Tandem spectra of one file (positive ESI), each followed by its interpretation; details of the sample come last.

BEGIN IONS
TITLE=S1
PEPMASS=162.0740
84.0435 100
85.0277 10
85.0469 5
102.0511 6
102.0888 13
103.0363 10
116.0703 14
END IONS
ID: Best ion formula, uncertain: C6H12NO4+. Observed at 0.3 min.

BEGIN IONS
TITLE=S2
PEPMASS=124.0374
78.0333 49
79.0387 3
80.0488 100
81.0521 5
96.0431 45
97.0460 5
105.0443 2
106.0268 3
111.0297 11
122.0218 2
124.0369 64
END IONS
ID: Small ions: 80.0488 C5H6N+, 78.0333 C5H4N+. Observed at 0.3 min.

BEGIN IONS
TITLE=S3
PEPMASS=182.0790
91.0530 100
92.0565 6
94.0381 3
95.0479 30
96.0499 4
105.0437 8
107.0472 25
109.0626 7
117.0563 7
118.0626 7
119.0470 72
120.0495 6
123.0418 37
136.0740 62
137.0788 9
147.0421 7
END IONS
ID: Neutral losses: C2H5NO2 to 107.0472. Small ions: 105.0437 C6H5N2+, 91.0530 C7H7+. Observed at 0.3 min.

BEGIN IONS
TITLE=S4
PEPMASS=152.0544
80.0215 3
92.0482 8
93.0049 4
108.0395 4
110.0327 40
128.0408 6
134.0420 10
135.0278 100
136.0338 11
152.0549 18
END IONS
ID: Neutral losses: NH3 to 135.0278, H2O to 134.0420. Small ions: 110.0327 C4H4N3O+. Observed at 0.4 min.

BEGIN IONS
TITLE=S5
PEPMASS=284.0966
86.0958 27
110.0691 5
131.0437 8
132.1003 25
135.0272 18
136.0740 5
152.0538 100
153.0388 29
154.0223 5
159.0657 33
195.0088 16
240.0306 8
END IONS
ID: Likely formula C10H13N5O5 ([M+H]+, ion C10H14N5O5+). Class: Purine nucleosides. This scan alone may not settle the call. Observed at 0.4 min.
Chance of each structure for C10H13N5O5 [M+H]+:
0.35 Guanosine, Nc1nc2c(ncn2C2OC(CO)C(O)C2O)c(=O)[nH]1
0.65 something else

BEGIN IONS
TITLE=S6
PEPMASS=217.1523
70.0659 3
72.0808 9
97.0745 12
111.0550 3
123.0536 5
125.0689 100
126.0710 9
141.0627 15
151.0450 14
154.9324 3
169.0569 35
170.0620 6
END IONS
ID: Small ions: 97.0745 C5H9N2+. Observed at 0.5 min.

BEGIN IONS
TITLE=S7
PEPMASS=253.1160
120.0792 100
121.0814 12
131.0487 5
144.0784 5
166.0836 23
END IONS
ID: Tentatively Ser-phe, NC(CO)C(=O)NC(Cc1ccccc1)C(=O)O or a related isomer (C12H16N2O4, [M+H]+). Observed at 0.9 min.
Chance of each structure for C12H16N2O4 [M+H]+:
0.68 Ser-phe, NC(CO)C(=O)NC(Cc1ccccc1)C(=O)O
0.32 something else

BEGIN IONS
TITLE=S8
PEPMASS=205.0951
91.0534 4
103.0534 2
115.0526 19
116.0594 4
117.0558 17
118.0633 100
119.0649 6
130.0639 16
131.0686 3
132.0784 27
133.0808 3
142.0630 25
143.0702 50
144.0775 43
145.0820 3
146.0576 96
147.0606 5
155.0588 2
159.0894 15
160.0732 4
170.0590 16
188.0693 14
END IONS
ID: [M+H]+ of C11H12N2O2, probably Tryptophan, NC(Cc1c[nH]c2ccccc12)C(=O)O. Class: Indoles and derivatives. Observed at 1.0 min.
Chance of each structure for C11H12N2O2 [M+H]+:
0.72 Tryptophan, NC(Cc1c[nH]c2ccccc12)C(=O)O
0.28 something else

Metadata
Sample origin: Mus musculus
Acquired on: impact
Preparation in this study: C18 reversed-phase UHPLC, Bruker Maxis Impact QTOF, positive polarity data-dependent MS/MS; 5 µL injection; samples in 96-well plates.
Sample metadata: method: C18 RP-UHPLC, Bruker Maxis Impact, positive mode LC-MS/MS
Keywords: GNPS, Metabolomics, mus musculus
Accession: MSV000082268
